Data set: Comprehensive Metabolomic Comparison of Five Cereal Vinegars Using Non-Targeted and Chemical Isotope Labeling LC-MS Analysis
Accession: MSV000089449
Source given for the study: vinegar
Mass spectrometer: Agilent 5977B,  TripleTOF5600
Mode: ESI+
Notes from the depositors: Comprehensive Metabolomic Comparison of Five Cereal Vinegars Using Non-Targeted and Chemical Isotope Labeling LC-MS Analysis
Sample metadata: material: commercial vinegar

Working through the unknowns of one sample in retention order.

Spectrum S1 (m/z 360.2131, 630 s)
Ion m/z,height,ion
69.072,43,
86.097,259,C5H12N+
88.041,44,
141.103,110,C7H13N2O+
156.102,186,C8H14NO2+
201.124,1000,C9H17N2O3+
229.118,123,C10H17N2O4+
Result: Tentatively Asp-Leu-Ile, CCC(C)C(NC(=O)C(CC(C)C)NC(=O)C(N)CC(=O)O)C(=O)O or a related isomer (C16H29N3O6, [M+H]+). Likely class: Polypeptides. Estimated probability 0.51.
Chance of each structure for C16H29N3O6 [M+H]+: 0.11 Asp-Ile-Ile, CCC(C)C(NC(=O)C(NC(=O)C(N)CC(=O)O)C(C)CC)C(=O)O; 0.08 Asp-Leu-Ile, CCC(C)C(NC(=O)C(CC(C)C)NC(=O)C(N)CC(=O)O)C(=O)O; 0.07 Asp-Leu-Leu, CC(C)CC(NC(=O)C(CC(C)C)NC(=O)C(N)CC(=O)O)C(=O)O; 0.07 Asp-Ile-Leu, CCC(C)C(NC(=O)C(N)CC(=O)O)C(=O)NC(CC(C)C)C(=O)O; 0.67 other

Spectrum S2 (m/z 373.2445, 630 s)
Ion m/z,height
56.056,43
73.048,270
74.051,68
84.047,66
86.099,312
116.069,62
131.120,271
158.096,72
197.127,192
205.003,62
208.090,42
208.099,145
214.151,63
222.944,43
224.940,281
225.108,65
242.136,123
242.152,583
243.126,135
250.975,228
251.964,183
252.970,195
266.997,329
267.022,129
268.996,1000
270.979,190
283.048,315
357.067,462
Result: Best ion formula, uncertain: C17H33N4O5+. This scan alone may not settle the call. Some main peaks are unassigned, so the spectrum may be mixed.

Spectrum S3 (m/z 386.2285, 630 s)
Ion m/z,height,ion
70.065,350,C4H8N+
86.103,228,
128.103,56,
142.124,59,
144.102,1000,C7H14NO2+
158.098,309,
209.083,213,
215.134,144,
273.148,81,C17H21O3+
298.986,170,
341.093,182,
Result: Best ion formula, uncertain: C18H32N3O6+. Estimated probability 0.52.
Chance of each structure for C18H31N3O6 [M+H]+: 0.28 Propioxatin B, CC(C)CC(CC(=O)NO)C(=O)N1CCCC1C(=O)NC(C(=O)O)C(C)C; 0.72 other

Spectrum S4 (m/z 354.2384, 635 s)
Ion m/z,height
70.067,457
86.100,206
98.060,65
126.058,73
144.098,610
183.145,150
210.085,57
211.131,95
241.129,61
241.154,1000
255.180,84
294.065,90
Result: Ion formula C18H32N3O4+; adduct and structure open. This scan alone may not settle the call.

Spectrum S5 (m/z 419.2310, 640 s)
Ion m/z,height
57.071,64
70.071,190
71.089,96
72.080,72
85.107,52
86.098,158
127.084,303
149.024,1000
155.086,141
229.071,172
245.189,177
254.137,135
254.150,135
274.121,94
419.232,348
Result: Small ions: 155.086 C12H11+, 72.080 C4H10N+. Formula: undetermined. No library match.

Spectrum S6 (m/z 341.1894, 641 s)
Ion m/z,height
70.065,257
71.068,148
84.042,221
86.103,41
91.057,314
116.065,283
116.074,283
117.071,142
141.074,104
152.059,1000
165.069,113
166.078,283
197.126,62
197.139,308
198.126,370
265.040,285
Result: Best ion formula, uncertain: C16H26N3O5+. What was isolated is the M+1 isotope of that ion.

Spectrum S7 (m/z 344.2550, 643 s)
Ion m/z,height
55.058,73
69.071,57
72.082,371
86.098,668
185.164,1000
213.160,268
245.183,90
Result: Best ion formula, uncertain: C17H34N3O4+. This scan alone may not settle the call.

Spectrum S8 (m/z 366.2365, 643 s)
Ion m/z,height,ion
70.066,40,C4H8N+
140.068,63,C5H11NNaO2+
154.079,40,C12H10+•
235.102,16,
253.152,355,C11H22N2NaO3+
366.239,1000,C17H33N3NaO4+ (precursor)
Result: Tentatively Val-Leu-Ile, CCC(C)C(NC(=O)C(CC(C)C)NC(=O)C(N)C(C)C)C(=O)O or a related isomer (C17H33N3O4, [M+Na]+). Likely class: Polypeptides. This ion alone may not settle the call. Estimated probability 0.51.

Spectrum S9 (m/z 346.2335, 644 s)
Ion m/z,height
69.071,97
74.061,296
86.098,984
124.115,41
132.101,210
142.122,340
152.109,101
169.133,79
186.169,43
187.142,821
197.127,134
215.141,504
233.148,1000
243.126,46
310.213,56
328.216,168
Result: Best ion formula, uncertain: C16H32N3O5+. This spectrum alone may not be enough to confirm it.

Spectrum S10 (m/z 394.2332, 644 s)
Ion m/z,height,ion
72.084,111,
91.056,124,
119.047,47,
136.076,1000,C8H10NO+
231.171,165,C11H23N2O3+
235.142,595,
263.135,299,
Result: Tentatively Tyr-Val-Ile, CCC(C)C(NC(=O)C(NC(=O)C(N)Cc1ccc(O)cc1)C(C)C)C(=O)O or a related isomer (C20H31N3O5, [M+H]+). Estimated probability 0.52.
Chance of each structure for C20H31N3O5 [M+H]+: 0.11 Tyr-Val-Leu, CC(C)CC(NC(=O)C(NC(=O)C(N)Cc1ccc(O)cc1)C(C)C)C(=O)O; 0.07 Tyr-Val-Ile, CCC(C)C(NC(=O)C(NC(=O)C(N)Cc1ccc(O)cc1)C(C)C)C(=O)O; 0.82 other

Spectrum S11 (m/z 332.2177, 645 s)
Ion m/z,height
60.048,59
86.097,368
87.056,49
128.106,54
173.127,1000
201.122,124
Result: Ion formula C15H30N3O5+; adduct and structure open. This scan alone may not settle the call.

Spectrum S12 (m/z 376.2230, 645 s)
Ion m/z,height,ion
70.066,41,C4H8N+
77.042,43,
86.098,237,C5H12N+
116.071,177,C5H10NO2+
120.080,385,C8H10N+
199.184,301,
227.172,184,
233.161,518,
254.846,58,
261.159,217,C15H21N2O2+
263.130,158,C15H19O4+
376.225,1000,C20H30N3O4+ (precursor)
Result: Ion formula C20H30N3O4+; adduct and structure open. This ion alone may not settle the call. Estimated probability 0.97.

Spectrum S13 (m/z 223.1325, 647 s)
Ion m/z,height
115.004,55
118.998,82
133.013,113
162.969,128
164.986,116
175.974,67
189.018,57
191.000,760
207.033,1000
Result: Best ion formula, uncertain: C13H19O3+. This spectrum alone may not be enough to confirm it. Some main peaks are unassigned, so the spectrum may be mixed.

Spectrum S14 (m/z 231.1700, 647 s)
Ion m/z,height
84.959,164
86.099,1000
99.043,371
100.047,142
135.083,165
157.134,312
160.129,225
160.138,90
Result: Best ion formula, uncertain: C11H23N2O3+. Some main peaks are unassigned, so the spectrum may be mixed.

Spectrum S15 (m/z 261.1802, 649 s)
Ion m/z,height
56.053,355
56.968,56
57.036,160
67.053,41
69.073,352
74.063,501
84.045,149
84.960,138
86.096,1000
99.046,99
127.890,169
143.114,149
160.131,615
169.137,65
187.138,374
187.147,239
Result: Best ion formula, uncertain: C12H25N2O4+. This spectrum alone may not be enough to confirm it. Some main peaks are unassigned, so the spectrum may be mixed.

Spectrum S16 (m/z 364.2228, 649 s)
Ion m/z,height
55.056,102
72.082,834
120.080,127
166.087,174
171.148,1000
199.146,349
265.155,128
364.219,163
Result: Best ion formula, uncertain: C19H30N3O4+. This spectrum alone may not be enough to confirm it.

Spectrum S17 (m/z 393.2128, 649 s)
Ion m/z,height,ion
69.076,91,
86.097,1000,C5H12N+
91.056,288,
103.049,112,C3H7N2O2+
120.081,210,C8H10N+
138.086,65,
150.031,151,C6H4N3O2+
172.074,144,
175.080,364,
175.094,163,
182.056,111,C7H8N3O3+
183.112,372,
200.065,601,
200.078,369,
221.092,531,C11H13N2O3+
228.116,166,C15H16O2+•
228.136,498,
245.093,323,C13H13N2O3+
246.079,733,C16H10N2O+•
263.092,134,C14H15O5+
263.106,67,
267.120,135,
280.118,184,C14H18NO5+
280.132,552,
305.101,192,C14H15N3O5+•
348.199,205,
376.183,213,
393.207,163,
Result: Best ion formula, uncertain: C19H29N4O5+. Estimated probability 0.82.
Chance of each structure for C19H28N4O5 [M+H]+: 0.14 Leu-Asn-Phe, CC(C)CC(N)C(=O)NC(CC(N)=O)C(=O)NC(Cc1ccccc1)C(=O)O; 0.10 Ile-Asn-Phe, CCC(C)C(N)C(=O)NC(CC(N)=O)C(=O)NC(Cc1ccccc1)C(=O)O; 0.09 Leu-Phe-Asn, CC(C)CC(N)C(=O)NC(Cc1ccccc1)C(=O)NC(CC(N)=O)C(=O)O; 0.06 Ile-Phe-Asn, CCC(C)C(N)C(=O)NC(Cc1ccccc1)C(=O)NC(CC(N)=O)C(=O)O; 0.61 other

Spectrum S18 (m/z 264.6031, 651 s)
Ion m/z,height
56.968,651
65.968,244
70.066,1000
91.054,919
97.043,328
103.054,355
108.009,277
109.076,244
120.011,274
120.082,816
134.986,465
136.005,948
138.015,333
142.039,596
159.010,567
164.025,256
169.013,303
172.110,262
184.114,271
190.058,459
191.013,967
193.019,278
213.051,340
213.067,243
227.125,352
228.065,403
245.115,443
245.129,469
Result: Formula: undetermined. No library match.

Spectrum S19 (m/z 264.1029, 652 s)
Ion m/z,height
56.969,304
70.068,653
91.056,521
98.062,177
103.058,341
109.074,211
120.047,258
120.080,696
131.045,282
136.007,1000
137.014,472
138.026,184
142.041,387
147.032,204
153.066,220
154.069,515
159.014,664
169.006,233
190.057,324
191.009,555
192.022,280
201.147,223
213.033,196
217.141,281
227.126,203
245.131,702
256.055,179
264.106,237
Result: Small ions: 120.080 C8H10N+. Formula: undetermined. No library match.
